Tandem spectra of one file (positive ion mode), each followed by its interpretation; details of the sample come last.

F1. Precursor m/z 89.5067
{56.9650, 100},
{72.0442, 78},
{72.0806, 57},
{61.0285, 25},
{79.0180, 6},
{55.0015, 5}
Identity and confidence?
No confident match or formula. Retention 9.1 min.

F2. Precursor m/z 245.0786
{165.0909, 100} [C10H13O2+],
{130.9672, 22},
{75.0260, 21},
{133.1011, 17} [C10H13+],
{162.0341, 17},
{135.0646, 16} [C5H11O4+],
{154.0561, 15},
{200.1515, 15},
{50.0807, 13}
Which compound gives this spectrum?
[M+Na]+ of C12H14O4, probably Diethyl phthalate, CCOC(=O)c1ccccc1C(=O)OCC. Likely class: Benzene and substituted derivatives. Another ion of the same compound would help confirm this. Estimated probability 0.89. Retention 9.4 min.

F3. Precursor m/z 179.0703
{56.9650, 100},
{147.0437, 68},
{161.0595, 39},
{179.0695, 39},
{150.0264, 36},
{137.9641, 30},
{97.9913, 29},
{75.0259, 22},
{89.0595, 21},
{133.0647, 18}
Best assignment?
C10H11O3+; most likely C10H10O3 as [M+H]+. No structure assigned. Some main peaks are unassigned, so the spectrum may be mixed. Retention 9.6 min.

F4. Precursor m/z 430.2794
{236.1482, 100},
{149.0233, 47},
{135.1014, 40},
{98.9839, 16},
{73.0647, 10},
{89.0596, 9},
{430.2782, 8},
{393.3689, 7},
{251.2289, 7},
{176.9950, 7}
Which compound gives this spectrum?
Low-mass fragments fit 135.1014 C6H15O3+, 89.0596 C4H9O2+, 73.0647 C4H9O+. Retention 9.6 min.

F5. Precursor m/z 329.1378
{211.0750, 100} [C14H11O2+],
{98.9840, 37},
{75.0260, 29},
{91.0540, 21} [C7H7+],
{253.0849, 15} [C16H13O3+],
{212.0790, 10},
{149.0235, 10} [C8H5O3+],
{225.0916, 8} [C15H13O2+],
{251.1062, 4} [C17H15O2+],
{209.1172, 3}
Which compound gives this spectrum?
C19H21O5+; most likely C19H20O5 as [M+H]+. No structure assigned. Estimated probability 0.74. Retention 9.7 min.

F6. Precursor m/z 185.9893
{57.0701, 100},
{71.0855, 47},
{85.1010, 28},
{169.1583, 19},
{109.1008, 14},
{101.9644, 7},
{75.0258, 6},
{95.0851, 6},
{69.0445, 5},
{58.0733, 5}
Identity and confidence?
Not annotated. Retention 9.8 min.

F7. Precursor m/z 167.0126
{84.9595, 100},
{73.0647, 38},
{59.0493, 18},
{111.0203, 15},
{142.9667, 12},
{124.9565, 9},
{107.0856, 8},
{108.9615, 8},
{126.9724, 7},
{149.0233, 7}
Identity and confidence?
Low-mass fragments fit 59.0493 C3H7O+. Retention 9.8 min.

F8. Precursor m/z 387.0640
{387.0636, 100} [C18H15N2O6S+ (precursor)],
{369.0521, 51} [C18H13N2O5S+],
{107.0853, 17},
{167.0705, 8},
{207.1743, 7},
{259.0868, 7} [C17H11N2O+],
{125.0960, 6},
{151.0387, 6} [C8H7O3+],
{106.0650, 6} [C7H8N+],
{333.2052, 6}
Annotation?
Tentative composition C18H15N2O6S+. Estimated probability 0.53. Retention 10.0 min.
Chance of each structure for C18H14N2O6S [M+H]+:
- Cc1cc(N=Nc2ccc3cc(S(=O)(=O)O)ccc3c2)cc(C(=O)O)c1O, p=0.46
- none of these, p=0.54

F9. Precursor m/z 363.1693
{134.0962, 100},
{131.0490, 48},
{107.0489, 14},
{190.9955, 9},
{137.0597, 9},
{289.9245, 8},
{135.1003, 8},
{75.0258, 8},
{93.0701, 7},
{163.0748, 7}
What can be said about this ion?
Low-mass fragments fit 134.0962 C9H12N+, 107.0489 C7H7O+, 93.0701 C7H9+. Ranked ion formulas (unconfirmed): C22H23N2O3+, score 0.37. Retention 10.0 min.

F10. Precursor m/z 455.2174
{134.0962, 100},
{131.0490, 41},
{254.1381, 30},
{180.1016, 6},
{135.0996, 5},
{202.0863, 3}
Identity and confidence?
Ranked ion formulas (unconfirmed): C25H31N2O6+, score 0.87. If right, neutral C25H30N2O6, [M+H]+. Under C25H31N2O6+: peaks explained: 254.1381 C13H20NO4+, 180.1016 C10H14NO2+, 134.0962 C9H12N+, 131.0490 C9H7O+. Retention 10.0 min.

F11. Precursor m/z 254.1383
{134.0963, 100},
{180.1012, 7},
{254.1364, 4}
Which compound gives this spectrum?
Ranked ion formulas (unconfirmed): C13H20NO4+, score 0.84. Under C13H20NO4+: fragment formulas: 180.1012 C10H14NO2+, 134.0963 C9H12N+. Retention 10.1 min.

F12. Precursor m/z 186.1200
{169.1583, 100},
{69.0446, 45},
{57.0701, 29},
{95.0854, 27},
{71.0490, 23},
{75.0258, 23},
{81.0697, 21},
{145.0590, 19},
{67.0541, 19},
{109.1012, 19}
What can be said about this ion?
Low-mass fragments fit 109.1012 C8H13+, 57.0701 C4H9+. Retention 10.1 min.

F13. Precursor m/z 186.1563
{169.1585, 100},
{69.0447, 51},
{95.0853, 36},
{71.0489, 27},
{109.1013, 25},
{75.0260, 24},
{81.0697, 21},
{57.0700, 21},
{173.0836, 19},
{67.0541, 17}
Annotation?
No annotation. Retention 10.1 min.

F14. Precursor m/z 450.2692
{227.1274, 100} [C12H19O4+],
{245.1379, 78} [C12H21O5+],
{171.1015, 59} [C9H15O3+],
{125.0959, 34} [C8H13O+],
{97.1009, 24} [C7H13+],
{397.2227, 11} [C21H33O7+],
{415.2372, 8},
{107.0855, 5} [C8H11+],
{228.1310, 5},
{135.0803, 4} [C9H11O+]
Annotation?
Tentative composition C21H40NO9+. Retention 10.1 min.

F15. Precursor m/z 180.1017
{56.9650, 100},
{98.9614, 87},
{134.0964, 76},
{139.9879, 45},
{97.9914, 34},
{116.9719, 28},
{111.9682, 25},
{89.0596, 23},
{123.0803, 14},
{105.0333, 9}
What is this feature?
C10H14NO2+; most likely C10H13NO2 as [M+H]+. No structure assigned. Some main peaks are unassigned, so the spectrum may be mixed. Retention 10.2 min.

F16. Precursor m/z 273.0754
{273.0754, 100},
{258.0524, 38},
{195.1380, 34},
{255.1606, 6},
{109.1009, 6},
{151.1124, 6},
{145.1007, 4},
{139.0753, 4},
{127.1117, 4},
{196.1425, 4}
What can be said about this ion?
C15H13O5+; most likely C15H12O5 as [M+H]+. No structure assigned. Retention 10.3 min.

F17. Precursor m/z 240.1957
{200.2007, 100},
{105.0333, 59} [C7H5O+],
{130.1591, 49} [C8H20N+],
{59.0493, 36} [C3H7O+],
{196.0761, 30},
{163.0757, 18},
{111.0443, 17} [C6H7O2+],
{72.0444, 15} [C3H6NO+],
{103.0751, 13} [C5H11O2+],
{95.0858, 11} [C7H11+]
Annotation?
C14H26NO2+; most likely C14H25NO2 as [M+H]+. No structure assigned. Estimated probability 0.87. Retention 10.3 min.

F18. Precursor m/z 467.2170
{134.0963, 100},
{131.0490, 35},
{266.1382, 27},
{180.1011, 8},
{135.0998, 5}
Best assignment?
Ranked ion formulas (unconfirmed): C26H31N2O6+, score 0.88. If right, neutral C26H30N2O6, [M+H]+. Under C26H31N2O6+: assigned ions: 266.1382 C14H20NO4+, 180.1011 C10H14NO2+, 134.0963 C9H12N+, 131.0490 C9H7O+. Retention 10.4 min.

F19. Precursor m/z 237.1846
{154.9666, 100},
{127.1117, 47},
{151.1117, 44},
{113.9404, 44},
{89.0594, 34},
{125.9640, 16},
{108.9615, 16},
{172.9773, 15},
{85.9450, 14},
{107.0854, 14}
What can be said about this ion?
C15H25O2+; most likely C15H24O2 as [M+H]+. No structure assigned. Some main peaks are unassigned, so the spectrum may be mixed. Retention 10.4 min.

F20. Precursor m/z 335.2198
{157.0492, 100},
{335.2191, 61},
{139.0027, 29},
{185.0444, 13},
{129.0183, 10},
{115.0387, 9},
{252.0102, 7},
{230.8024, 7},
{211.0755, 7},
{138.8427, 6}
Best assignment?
Low-mass fragments fit 129.0183 C5H5O4+, 115.0387 C5H7O3+. Retention 10.4 min.

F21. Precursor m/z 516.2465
{242.0783, 100},
{134.0962, 26} [C9H12N+],
{202.0839, 24} [C10H11F3N+],
{341.1598, 12} [C18H22F3NO2+•],
{403.1613, 6},
{385.1528, 5} [C22H20F3N2O+],
{243.0824, 4},
{267.9532, 3}
Which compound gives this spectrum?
Tentative composition C28H33F3N3O3+. Estimated probability 0.52. Retention 10.5 min.

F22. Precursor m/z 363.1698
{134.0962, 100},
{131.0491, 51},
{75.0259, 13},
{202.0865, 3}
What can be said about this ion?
Ranked ion formulas (unconfirmed): C22H23N2O3+, score 0.80. If right, neutral C22H22N2O3, [M+H]+. Under C22H23N2O3+: fragment formulas: 134.0962 C9H12N+, 131.0491 C9H7O+. Retention 10.7 min.

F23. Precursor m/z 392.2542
{149.0232, 100} [C8H5O3+],
{308.1966, 25} [C16H26N3O3+],
{75.0261, 23},
{57.0701, 13} [C4H9+],
{150.0272, 13},
{374.2447, 11} [C21H32N3O3+],
{207.1139, 9},
{118.0317, 5},
{286.2188, 4},
{117.0729, 4}
Best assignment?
Tentative composition C21H34N3O4+. Estimated probability 0.58. Retention 10.8 min.

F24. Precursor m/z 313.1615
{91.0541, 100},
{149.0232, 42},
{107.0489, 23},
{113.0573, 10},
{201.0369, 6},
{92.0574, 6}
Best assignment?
Low-mass fragments fit 107.0489 C7H7O+, 91.0541 C7H7+. Commonly read as 91.0541 (benzyl or tropylium), though other structures fit. Retention 11.0 min.

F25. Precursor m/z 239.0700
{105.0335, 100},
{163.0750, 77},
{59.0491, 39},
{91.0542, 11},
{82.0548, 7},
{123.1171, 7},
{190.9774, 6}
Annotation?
Composition C15H11O3+; not identified further. Retention 11.3 min.

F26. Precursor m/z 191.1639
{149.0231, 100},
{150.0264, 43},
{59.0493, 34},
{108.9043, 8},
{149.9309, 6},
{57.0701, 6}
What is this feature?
Tentative composition C10H23O3+. A better scan would help confirm this. Some main peaks are unassigned, so the spectrum may be mixed. Retention 11.3 min.

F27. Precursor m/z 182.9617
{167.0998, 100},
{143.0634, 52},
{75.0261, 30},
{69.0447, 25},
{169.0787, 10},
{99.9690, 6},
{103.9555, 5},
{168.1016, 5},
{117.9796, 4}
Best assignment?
Reads as inorganic or metal-containing ion. A better scan would help confirm this. Estimated probability 0.73. Retention 11.5 min.

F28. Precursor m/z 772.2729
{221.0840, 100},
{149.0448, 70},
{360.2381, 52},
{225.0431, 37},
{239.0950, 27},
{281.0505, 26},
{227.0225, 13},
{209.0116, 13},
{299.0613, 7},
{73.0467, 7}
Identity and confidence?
Reads as siloxane background ion. Estimated probability 0.95. Retention 14.1 min.

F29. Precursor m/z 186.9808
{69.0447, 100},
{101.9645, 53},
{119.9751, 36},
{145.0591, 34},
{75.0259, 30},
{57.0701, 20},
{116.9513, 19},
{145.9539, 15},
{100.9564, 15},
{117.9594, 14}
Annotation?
Reads as inorganic or metal-containing ion. A better scan would help confirm this. Estimated probability 0.78. Retention 14.2 min.

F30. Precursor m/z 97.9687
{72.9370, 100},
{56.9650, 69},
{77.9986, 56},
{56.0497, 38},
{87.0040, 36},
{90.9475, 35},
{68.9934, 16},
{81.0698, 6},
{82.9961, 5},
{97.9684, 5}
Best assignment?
Not annotated. Retention 14.5 min.

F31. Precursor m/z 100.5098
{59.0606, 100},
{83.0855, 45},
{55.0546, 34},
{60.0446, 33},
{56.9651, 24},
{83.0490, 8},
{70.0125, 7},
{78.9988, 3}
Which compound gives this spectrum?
No annotation. Retention 14.5 min.

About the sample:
Listed for the study as a whole: Aspergillaceae sp., Meruliaceae sp.
MS platform: Q Exactive Plus
Method: reverse phase LC-MS/MS, Q Exactive Plus
Material: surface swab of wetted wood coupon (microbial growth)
Extract: ethanol swab extract
Study: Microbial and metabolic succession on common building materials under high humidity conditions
Keywords: metabolomics, built environment, wood
Accession: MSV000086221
